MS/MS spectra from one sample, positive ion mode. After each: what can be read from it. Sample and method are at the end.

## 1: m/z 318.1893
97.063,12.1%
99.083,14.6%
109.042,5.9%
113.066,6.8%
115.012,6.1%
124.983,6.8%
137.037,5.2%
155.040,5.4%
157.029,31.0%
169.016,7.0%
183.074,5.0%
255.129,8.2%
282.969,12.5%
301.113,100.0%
The ion is C15H28NO6+. A better scan would help confirm this. Some main peaks are unassigned, so the spectrum may be mixed. RT 16 s.

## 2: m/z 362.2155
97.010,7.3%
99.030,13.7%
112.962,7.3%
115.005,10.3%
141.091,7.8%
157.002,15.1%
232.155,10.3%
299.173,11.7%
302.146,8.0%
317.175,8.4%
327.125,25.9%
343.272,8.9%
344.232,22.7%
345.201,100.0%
The ion is C17H32NO7+. A better scan would help confirm this. Some main peaks are unassigned, so the spectrum may be mixed. RT 34 s.

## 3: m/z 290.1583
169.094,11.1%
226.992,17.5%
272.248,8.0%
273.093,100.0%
The ion is C13H24NO6+. A better scan would help confirm this. Some main peaks are unassigned, so the spectrum may be mixed. RT 48 s.

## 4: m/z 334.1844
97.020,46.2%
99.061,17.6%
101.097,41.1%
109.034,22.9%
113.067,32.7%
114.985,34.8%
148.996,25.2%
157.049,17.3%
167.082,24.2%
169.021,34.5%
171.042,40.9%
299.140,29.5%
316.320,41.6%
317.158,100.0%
Losses from the precursor: NH3 to 317.158. Low-mass fragments fit 157.049 C7H9O4+. RT 53 s.

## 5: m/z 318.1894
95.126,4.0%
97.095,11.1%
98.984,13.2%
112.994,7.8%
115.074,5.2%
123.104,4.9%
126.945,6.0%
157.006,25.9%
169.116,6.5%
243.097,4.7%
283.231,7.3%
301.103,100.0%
The ion is C15H28NO6+. A better scan would help confirm this. Some main peaks are unassigned, so the spectrum may be mixed. RT 68 s.

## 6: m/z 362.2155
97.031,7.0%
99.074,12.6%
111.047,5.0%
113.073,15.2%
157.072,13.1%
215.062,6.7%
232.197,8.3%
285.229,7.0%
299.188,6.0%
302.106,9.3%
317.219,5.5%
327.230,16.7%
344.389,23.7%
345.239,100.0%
The ion is C17H32NO7+. A better scan would help confirm this. Some main peaks are unassigned, so the spectrum may be mixed. RT 72 s.

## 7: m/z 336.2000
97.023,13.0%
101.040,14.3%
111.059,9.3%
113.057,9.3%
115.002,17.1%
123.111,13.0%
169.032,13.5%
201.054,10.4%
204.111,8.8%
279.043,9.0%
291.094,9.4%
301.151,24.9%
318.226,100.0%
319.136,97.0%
Low-mass fragments fit 115.002 C4H3O4+. RT 73 s.

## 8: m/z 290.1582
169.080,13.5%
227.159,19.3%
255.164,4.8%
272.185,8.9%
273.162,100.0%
The ion is C13H24NO6+. A better scan would help confirm this. Some main peaks are unassigned, so the spectrum may be mixed. RT 88 s.

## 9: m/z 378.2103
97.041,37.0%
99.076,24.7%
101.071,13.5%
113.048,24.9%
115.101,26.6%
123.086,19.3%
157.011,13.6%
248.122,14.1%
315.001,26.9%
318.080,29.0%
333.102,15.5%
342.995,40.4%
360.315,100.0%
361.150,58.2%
Low-mass fragments fit 101.071 C4H9N2O+. RT 93 s.

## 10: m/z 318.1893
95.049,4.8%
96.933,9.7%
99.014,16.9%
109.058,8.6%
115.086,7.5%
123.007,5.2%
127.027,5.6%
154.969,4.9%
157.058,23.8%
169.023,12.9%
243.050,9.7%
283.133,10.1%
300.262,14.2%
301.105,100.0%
The ion is C15H28NO6+. A better scan would help confirm this. Some main peaks are unassigned, so the spectrum may be mixed. RT 105 s.

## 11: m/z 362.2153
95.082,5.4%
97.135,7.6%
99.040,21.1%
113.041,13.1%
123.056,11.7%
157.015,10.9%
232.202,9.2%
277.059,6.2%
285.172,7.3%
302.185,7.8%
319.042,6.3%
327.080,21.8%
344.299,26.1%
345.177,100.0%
The ion is C17H32NO7+. A better scan would help confirm this. RT 110 s.

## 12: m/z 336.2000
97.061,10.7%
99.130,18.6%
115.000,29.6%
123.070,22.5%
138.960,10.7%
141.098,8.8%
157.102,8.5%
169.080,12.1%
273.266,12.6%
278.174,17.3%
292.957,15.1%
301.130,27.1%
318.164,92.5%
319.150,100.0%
Tentative composition C15H30NO7+. This ion alone may not settle the call. Some main peaks are unassigned, so the spectrum may be mixed. RT 126 s.

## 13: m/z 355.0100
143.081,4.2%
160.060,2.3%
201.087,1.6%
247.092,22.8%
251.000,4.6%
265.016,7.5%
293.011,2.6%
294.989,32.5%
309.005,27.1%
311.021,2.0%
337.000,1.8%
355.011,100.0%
Losses from the precursor: CH2O2 to 309.005, C2H4O2 to 294.989. Low-mass fragments fit 143.081 C6H11N2O2+. RT 126 s.

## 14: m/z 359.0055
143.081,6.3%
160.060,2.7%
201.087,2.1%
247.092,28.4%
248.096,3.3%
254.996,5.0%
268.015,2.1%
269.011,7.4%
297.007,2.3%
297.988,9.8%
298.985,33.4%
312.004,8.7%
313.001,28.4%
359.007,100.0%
Losses from the precursor: CH2O2 to 313.001, C2H4O2 to 298.985. Low-mass fragments fit 143.081 C6H11N2O2+. RT 128 s.

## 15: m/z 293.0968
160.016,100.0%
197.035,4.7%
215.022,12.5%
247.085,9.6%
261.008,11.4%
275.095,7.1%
The ion is C10H17N2O8+. A better scan would help confirm this. RT 132 s.

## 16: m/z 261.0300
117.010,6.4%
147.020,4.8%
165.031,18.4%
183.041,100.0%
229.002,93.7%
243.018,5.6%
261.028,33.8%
Likely metal adduct ion. RT 136 s.

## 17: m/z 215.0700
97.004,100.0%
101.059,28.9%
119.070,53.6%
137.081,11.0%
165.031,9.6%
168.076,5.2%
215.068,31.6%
Low-mass fragments fit 168.076 C7H10N3O2+, 137.081 C5H13O4+, 119.070 C5H11O3+. RT 137 s.

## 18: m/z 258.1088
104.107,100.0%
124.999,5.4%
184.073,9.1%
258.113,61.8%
Tentative formulas, best first: C8H21NO6P+, score 0.55; C10H21KNO4+, score 0.28. Assuming C8H21NO6P+: main product ions: 184.073 C5H15NO4P+, 124.999 C2H6O4P+, 104.107 C5H14NO+. RT 141 s.

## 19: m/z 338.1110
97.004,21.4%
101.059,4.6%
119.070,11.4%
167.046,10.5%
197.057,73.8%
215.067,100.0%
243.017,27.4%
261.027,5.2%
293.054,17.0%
Losses from the precursor: C2H7N to 293.054. Low-mass fragments fit 119.070 C5H11O3+. Tentative formulas, best first: C14H22NNaO5P+, score 0.47. RT 142 s.

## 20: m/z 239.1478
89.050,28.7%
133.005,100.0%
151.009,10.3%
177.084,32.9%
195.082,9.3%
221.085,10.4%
The ion is C10H23O6+. A better scan would help confirm this. Some main peaks are unassigned, so the spectrum may be mixed. RT 144 s.

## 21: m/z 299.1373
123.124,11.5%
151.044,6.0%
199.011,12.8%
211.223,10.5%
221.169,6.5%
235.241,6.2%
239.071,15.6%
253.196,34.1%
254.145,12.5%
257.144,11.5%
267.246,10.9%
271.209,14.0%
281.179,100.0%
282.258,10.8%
Tentative composition C17H19N2O3+. A better scan would help confirm this. Some main peaks are unassigned, so the spectrum may be mixed. RT 145 s.

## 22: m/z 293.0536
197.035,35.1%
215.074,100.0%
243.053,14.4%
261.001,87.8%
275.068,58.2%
Likely inorganic or metal-containing ion. A better scan would help confirm this. RT 149 s.

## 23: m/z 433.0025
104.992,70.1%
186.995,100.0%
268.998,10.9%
Reads as salt cluster ion (C10H15O10Na6+). RT 161 s.

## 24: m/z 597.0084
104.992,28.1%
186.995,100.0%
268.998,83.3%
Reads as salt cluster ion (C14H21O14Na8+). RT 163 s.

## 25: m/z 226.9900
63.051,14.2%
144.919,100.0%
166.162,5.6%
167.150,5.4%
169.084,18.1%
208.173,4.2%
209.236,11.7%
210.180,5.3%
Likely inorganic or metal-containing ion. A better scan would help confirm this. RT 164 s.

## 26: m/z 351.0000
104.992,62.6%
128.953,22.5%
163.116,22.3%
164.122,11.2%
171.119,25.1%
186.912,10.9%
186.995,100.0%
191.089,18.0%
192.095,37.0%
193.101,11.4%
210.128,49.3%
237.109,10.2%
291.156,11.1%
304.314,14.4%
Reads as salt cluster ion (C8H12O8Na5+). A better scan would help confirm this. RT 168 s.

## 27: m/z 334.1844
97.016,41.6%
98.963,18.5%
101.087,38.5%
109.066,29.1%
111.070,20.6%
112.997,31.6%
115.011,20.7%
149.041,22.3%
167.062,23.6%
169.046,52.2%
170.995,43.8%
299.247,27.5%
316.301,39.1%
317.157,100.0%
The ion is C15H28NO7+. A better scan would help confirm this. Some main peaks are unassigned, so the spectrum may be mixed. RT 179 s.

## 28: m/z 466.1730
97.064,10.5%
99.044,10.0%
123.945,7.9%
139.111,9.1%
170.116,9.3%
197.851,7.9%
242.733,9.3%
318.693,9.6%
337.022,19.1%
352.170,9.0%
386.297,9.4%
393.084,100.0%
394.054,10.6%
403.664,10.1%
Low-mass fragments fit 99.044 C5H7O2+, 97.064 C6H9O+. RT 180 s.

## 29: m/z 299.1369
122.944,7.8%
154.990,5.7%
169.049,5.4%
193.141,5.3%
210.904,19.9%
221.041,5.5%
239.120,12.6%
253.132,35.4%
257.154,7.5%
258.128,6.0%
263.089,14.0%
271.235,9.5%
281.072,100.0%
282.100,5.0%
Tentative composition C17H19N2O3+. A better scan would help confirm this. Some main peaks are unassigned, so the spectrum may be mixed. RT 183 s.

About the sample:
Source: Homo sapiens
Acquired on: LTQ Velos ETD
Material: blood plasma
Method: LC-MS/MS lipidomics positive mode
Clinical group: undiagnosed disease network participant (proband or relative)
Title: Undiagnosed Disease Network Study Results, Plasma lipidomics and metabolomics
